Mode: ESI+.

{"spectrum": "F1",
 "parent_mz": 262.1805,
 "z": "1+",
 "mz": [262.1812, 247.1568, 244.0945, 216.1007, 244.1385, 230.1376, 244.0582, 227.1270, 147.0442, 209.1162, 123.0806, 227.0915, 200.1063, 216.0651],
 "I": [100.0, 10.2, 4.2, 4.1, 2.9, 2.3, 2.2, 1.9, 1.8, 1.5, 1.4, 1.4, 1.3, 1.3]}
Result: Ion formula probably C16H24NO2+. It comes off at 4.4 min.

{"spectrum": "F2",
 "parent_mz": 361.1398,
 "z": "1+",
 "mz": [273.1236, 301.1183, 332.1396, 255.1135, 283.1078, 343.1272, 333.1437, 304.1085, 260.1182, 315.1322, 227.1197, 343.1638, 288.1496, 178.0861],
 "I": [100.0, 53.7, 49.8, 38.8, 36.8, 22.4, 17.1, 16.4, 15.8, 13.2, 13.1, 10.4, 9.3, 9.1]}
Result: Ion formula probably C18H21N2O6+. It comes off at 4.5 min.
Fragment ions: 178.0861: C10H12NO2+ loss of C8H9NO4; 255.1135: C15H15N2O2+ loss of C3H6O4; 273.1236: C15H17N2O3+ loss of C3H4O3; 283.1078: C16H15N2O3+ loss of C2H6O3; 301.1183: C16H17N2O4+ loss of C2H4O2

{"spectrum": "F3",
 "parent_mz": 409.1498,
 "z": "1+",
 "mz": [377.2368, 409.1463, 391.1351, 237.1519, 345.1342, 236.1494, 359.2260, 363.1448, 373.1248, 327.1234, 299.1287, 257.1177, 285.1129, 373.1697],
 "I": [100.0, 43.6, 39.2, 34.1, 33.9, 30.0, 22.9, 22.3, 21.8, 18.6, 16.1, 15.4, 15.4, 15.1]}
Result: The ion is C20H25O9+. It comes off at 4.5 min.

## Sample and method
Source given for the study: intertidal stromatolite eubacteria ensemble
Instrument: Q Exactive
Preparation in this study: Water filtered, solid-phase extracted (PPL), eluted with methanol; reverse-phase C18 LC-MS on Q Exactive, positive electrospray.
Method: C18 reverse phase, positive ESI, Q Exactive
Setting: stromatolite barrage pool
Material: pool water (dissolved organic matter)
Site: S5
Dataset: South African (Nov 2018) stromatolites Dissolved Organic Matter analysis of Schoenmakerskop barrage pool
